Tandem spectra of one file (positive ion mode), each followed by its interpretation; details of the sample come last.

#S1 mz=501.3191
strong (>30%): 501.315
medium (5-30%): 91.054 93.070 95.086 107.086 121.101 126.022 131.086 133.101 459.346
Low-mass fragments fit 133.101 C10H13+, 131.086 C10H11+, 121.101 C9H13+, 107.086 C8H11+, 95.086 C7H11+, 93.070 C7H9+, 91.054 C7H7+. No formula scored well. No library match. It comes off at 313 s.

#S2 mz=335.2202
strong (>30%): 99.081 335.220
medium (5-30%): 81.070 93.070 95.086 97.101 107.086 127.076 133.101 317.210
Best ion formula, uncertain: C20H31O4+. It comes off at 314 s.
Assigned peaks: m/z 335.220 C20H31O4+ precursor; m/z 317.210 C20H29O3+; m/z 133.101 C10H13+; m/z 127.076 C7H11O2+; m/z 107.086 C8H11+; m/z 99.081 C6H11O+; m/z 97.101 C7H13+; m/z 95.086 C7H11+; m/z 93.070 C7H9+; m/z 81.070 C6H9+

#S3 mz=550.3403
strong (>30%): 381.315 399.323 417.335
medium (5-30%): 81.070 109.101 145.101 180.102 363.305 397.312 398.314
C27H52NO8S+; most likely C27H48O8S as [M+NH4]+. No structure assigned. It comes off at 316 s.

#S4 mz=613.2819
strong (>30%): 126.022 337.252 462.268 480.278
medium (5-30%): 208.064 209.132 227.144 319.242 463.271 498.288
[M+NH4]+ of C26H45NO10S2; a weak lead is 3-Sulfocholyltaurine, CC(CCC(=O)NCCS(=O)(=O)O)C1CCC2C3C(O)CC4CC(OS(=O)(=O)O)CCC4(C)C3CC(O)C12C or something close to it. Class: Steroids and steroid derivatives. It comes off at 316 s.
Ranked candidates for C26H45NO10S2 [M+NH4]+: 3-Sulfocholyltaurine, CC(CCC(=O)NCCS(=O)(=O)O)C1CCC2C3C(O)CC4CC(OS(=O)(=O)O)CCC4(C)C3CC(O)C12C (0.28); CC(CCC(=O)NCCS(=O)(=O)O)C1CCC2C3C(OS(=O)(=O)O)CC4CC(O)CCC4(C)C3CC(O)C12C (0.14); CC(CCC(=O)NCCS(=O)(=O)O)C1CCC2C3C(O)CC4CC(O)CCC4(C)C3CC(OS(=O)(=O)O)C12C (in silico) (0.03); none of these (0.55)
Assigned peaks: m/z 462.268 C22H40NO9+; m/z 227.144 C16H19O+; m/z 208.064 C7H14NO4S+; m/z 126.022 C2H8NO3S+

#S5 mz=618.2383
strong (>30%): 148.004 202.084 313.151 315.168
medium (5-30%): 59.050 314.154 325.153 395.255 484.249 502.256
[M+Na]+ of C26H45NO10S2; a weak lead is CC(CCC(=O)NCCS(=O)(=O)O)C1CCC2C3C(OS(=O)(=O)O)C(O)C4CC(O)CCC4(C)C3CCC12C or something close to it. It comes off at 318 s.
Assigned peaks: m/z 313.151 C13H29O4S2+; m/z 202.084 C10H13NNaO2+; m/z 59.050 C3H7O+

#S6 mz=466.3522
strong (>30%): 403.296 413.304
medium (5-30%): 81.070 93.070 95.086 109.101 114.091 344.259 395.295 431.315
Ion formula C27H48NO5+; adduct and structure open. Class: Steroids and steroid derivatives. A better scan would help confirm this. It comes off at 319 s.
Assigned peaks: m/z 431.315 C27H43O4+; m/z 413.304 C27H41O3+; m/z 395.295 C27H39O2+; m/z 109.101 C8H13+; m/z 95.086 C7H11+; m/z 93.070 C7H9+; m/z 81.070 C6H9+

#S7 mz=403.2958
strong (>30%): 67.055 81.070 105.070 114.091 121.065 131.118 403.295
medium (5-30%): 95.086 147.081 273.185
Best ion formula, uncertain: C24H39N2O3+. This ion alone may not settle the call. It comes off at 320 s.
Assigned peaks: m/z 403.295 C24H39N2O3+ precursor; m/z 273.185 C18H25O2+; m/z 147.081 C10H11O+; m/z 131.118 C6H15N2O+; m/z 121.065 C8H9O+; m/z 114.091 C6H12NO+; m/z 105.070 C8H9+; m/z 95.086 C7H11+; m/z 81.070 C6H9+; m/z 67.055 C5H7+

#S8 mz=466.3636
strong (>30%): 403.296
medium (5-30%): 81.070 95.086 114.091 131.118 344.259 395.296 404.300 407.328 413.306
Low-mass fragments fit 131.118 C6H15N2O+, 95.086 C7H11+, 81.070 C6H9+. Ranked ion formulas (unconfirmed): C26H48N3O4+ (86% of fragment height). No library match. It comes off at 320 s.

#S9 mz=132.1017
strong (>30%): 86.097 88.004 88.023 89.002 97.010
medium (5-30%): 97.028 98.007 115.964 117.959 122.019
C6H14NO2+; most likely C6H13NO2 as [M+H]+. No structure assigned. Much of the strong signal is not assigned to this ion. It comes off at 321 s.

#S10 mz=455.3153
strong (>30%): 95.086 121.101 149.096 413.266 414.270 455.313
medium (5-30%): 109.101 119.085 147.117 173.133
Low-mass fragments fit 173.133 C13H17+, 147.117 C11H15+, 121.101 C9H13+, 119.085 C9H11+, 109.101 C8H13+, 95.086 C7H11+. No formula scored well. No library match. It comes off at 321 s.

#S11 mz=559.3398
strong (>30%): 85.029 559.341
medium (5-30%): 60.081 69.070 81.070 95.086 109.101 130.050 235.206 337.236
Low-mass fragments fit 130.050 C5H8NO3+, 109.101 C8H13+, 95.086 C7H11+, 85.029 C4H5O2+, 81.070 C6H9+, 69.070 C5H9+, 60.081 C3H10N+. Ranked ion formulas (unconfirmed): C31H47N2O7+ (100% of fragment height). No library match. It comes off at 325 s.

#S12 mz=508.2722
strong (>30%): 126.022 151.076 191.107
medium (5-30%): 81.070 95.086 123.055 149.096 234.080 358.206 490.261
C27H42NO6S+; most likely C27H41NO6S as [M+H]+. No structure assigned. A better scan would help confirm this. It comes off at 326 s.
Ranked candidates for C27H41NO6S [M+H]+: CC(=CCCC1(C)CCc2cc(O)c(C)c(C)c2O1)CCC=C(C)CCC(=O)NCCS(=O)(=O)O (in silico) (0.17); none of these (0.83)
Assigned peaks: m/z 490.261 C27H40NO5S+; m/z 358.206 C18H32NO4S+; m/z 234.080 C9H16NO4S+; m/z 191.107 C12H15O2+; m/z 151.076 C9H11O2+; m/z 149.096 C10H13O+; m/z 126.022 C2H8NO3S+; m/z 95.086 C7H11+; m/z 81.070 C6H9+

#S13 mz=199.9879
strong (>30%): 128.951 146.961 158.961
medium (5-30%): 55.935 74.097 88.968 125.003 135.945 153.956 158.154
Likely inorganic or metal-containing ion. It comes off at 327 s.

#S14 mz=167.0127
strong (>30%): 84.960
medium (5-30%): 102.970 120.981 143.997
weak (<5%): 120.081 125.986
Likely inorganic or metal-containing ion. It comes off at 329 s.

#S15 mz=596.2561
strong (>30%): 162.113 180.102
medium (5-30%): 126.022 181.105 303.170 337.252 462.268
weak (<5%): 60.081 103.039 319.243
C26H46NO10S2+; most likely C26H45NO10S2 as [M+H]+. No structure assigned. Class: Steroids and steroid derivatives. It comes off at 329 s.
Ranked candidates for C26H45NO10S2 [M+H]+: 3-Sulfocholyltaurine, CC(CCC(=O)NCCS(=O)(=O)O)C1CCC2C3C(O)CC4CC(OS(=O)(=O)O)CCC4(C)C3CC(O)C12C (0.27); CC(CCC(=O)NCCS(=O)(=O)O)C1CCC2C3C(OS(=O)(=O)O)CC4CC(O)CCC4(C)C3CC(O)C12C (0.03); none of these (0.70)
Assigned peaks: m/z 462.268 C22H40NO9+; m/z 337.252 C24H33O+; m/z 180.102 C10H14NO2+; m/z 162.113 C7H16NO3+; m/z 126.022 C2H8NO3S+; m/z 103.039 C4H7O3+; m/z 60.081 C3H10N+

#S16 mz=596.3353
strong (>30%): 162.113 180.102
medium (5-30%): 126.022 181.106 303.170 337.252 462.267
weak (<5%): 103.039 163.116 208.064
Best ion formula, uncertain: C31H48NO10+. What was isolated is the M+2 isotope of that ion. It comes off at 330 s.

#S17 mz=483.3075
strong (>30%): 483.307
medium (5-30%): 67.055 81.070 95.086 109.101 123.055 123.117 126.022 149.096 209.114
Low-mass fragments fit 123.117 C9H15+, 123.055 C6H7N2O+, 109.101 C8H13+, 95.086 C7H11+, 81.070 C6H9+, 67.055 C5H7+. Ranked ion formulas (unconfirmed): C25H43N2O7+ (100% of fragment height). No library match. It comes off at 330 s.

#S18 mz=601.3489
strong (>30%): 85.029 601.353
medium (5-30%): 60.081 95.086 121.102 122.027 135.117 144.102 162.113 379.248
Low-mass fragments fit 162.113 C7H16NO3+, 144.102 C7H14NO2+, 135.117 C10H15+, 121.102 C9H13+, 95.086 C7H11+, 85.029 C4H5O2+, 60.081 C3H10N+. No formula scored well. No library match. It comes off at 331 s.

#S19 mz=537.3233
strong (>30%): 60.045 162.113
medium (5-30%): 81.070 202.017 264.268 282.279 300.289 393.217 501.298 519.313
Mass differences fit H2O to 519.313. Low-mass fragments fit 81.070 C6H9+, 60.045 C2H6NO+. No formula scored well. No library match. It comes off at 331 s.

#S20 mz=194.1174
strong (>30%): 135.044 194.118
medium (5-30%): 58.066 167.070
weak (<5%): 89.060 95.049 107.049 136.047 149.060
Tentatively (4-carboxyphenyl)methyl-trimethylazanium, C[N+](C)(C)Cc1ccc(C(=O)O)cc1 (C11H16NO2, [M]+). It comes off at 332 s.
Ranked candidates for C11H16NO2 [M]+: (4-carboxyphenyl)methyl-trimethylazanium, C[N+](C)(C)Cc1ccc(C(=O)O)cc1 (0.56); (3-carboxyphenyl)methyl-trimethylazanium, C[N+](C)(C)Cc1cccc(C(=O)O)c1 (0.06); none of these (0.38)
Assigned peaks: m/z 194.118 C11H16NO2+ precursor; m/z 149.060 C9H9O2+; m/z 135.044 C8H7O2+; m/z 107.049 C7H7O+; m/z 95.049 C6H7O+; m/z 58.066 C3H8N+

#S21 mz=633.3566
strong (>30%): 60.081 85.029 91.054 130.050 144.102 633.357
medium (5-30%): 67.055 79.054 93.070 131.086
Low-mass fragments fit 144.102 C7H14NO2+, 131.086 C10H11+, 130.050 C5H8NO3+, 93.070 C7H9+, 91.054 C7H7+, 85.029 C4H5O2+, 79.054 C6H7+, 67.055 C5H7+, 60.081 C3H10N+. Ranked ion formulas (unconfirmed): C34H53N2O7S+ (100% of fragment height). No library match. It comes off at 332 s.

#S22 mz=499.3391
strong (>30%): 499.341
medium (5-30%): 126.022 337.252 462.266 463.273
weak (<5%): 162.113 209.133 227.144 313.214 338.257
Best ion formula, uncertain: C29H48NaO5+. It comes off at 333 s.
Assigned peaks: m/z 499.341 C29H48NaO5+ precursor; m/z 338.257 C22H35NaO+•; m/z 337.252 C22H34NaO+; m/z 313.214 C19H30NaO2+; m/z 227.144 C16H19O+; m/z 209.133 C16H17+

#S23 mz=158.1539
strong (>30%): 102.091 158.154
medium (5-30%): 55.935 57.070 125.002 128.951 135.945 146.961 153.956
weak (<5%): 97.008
C9H20NO+; most likely C9H19NO as [M+H]+. No structure assigned. It comes off at 334 s.

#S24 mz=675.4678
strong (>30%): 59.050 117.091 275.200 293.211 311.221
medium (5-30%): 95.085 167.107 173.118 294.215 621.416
Low-mass fragments fit 173.118 C9H17O3+, 95.085 C7H11+, 59.050 C3H7O+. No formula scored well. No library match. It comes off at 335 s.

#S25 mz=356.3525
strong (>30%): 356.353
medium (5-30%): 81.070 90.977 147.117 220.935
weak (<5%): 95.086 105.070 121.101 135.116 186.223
C22H46NO2+; most likely C22H46NO2 as [M]+. No structure assigned. Class: Fatty Acyls. It comes off at 335 s.
Ranked candidates for C22H46NO2 [M]+: CCCCCCCCCC[N+](C)(C)CCCCCCCCCC(=O)O (in silico) (0.12); none of these (0.88)
Assigned peaks: m/z 356.353 C22H46NO2+ precursor; m/z 186.223 C12H28N+; m/z 147.117 C11H15+; m/z 135.116 C10H15+; m/z 121.101 C9H13+; m/z 105.070 C8H9+; m/z 95.086 C7H11+; m/z 81.070 C6H9+

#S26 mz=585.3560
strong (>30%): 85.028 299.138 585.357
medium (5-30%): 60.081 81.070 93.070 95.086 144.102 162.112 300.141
Low-mass fragments fit 95.086 C7H11+, 93.070 C7H9+, 85.028 C4H5O2+, 81.070 C6H9+, 60.081 C3H10N+. No formula scored well. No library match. It comes off at 337 s.

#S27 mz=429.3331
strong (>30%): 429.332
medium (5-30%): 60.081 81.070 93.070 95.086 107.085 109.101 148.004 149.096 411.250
C23H45N2O5+; most likely C23H44N2O5 as [M+H]+. No structure assigned. Class: Carboxylic acids and derivatives. A better scan would help confirm this. It comes off at 338 s.
Ranked candidates for C23H44N2O5 [M+H]+: CCCCCCCCCCCCCC(=O)NCC(=O)OC(CC(=O)[O-])C[N+](C)(C)C (in silico) (0.18); none of these (0.82)
Assigned peaks: m/z 429.332 C23H45N2O5+ precursor; m/z 149.096 C10H13O+; m/z 109.101 C8H13+; m/z 107.085 C8H11+; m/z 95.086 C7H11+; m/z 93.070 C7H9+; m/z 81.070 C6H9+; m/z 60.081 C3H10N+

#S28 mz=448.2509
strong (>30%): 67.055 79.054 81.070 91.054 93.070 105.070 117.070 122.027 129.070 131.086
Best ion formula, uncertain: C25H38NO4S+. It comes off at 339 s.
Assigned peaks: m/z 131.086 C10H11+; m/z 129.070 C10H9+; m/z 122.027 C3H8NO2S+; m/z 117.070 C9H9+; m/z 105.070 C8H9+; m/z 93.070 C7H9+; m/z 91.054 C7H7+; m/z 81.070 C6H9+; m/z 79.054 C6H7+; m/z 67.055 C5H7+

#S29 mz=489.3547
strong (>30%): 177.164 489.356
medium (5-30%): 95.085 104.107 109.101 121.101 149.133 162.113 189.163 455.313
Low-mass fragments fit 162.113 C7H16NO3+, 149.133 C11H17+, 121.101 C9H13+, 109.101 C8H13+, 104.107 C5H14NO+, 95.085 C7H11+. Ranked ion formulas (unconfirmed): C25H49N2O7+ (100% of fragment height). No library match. It comes off at 340 s.

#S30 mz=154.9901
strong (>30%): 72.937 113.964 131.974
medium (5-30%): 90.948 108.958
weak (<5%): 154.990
Likely inorganic or metal-containing ion. It comes off at 340 s.
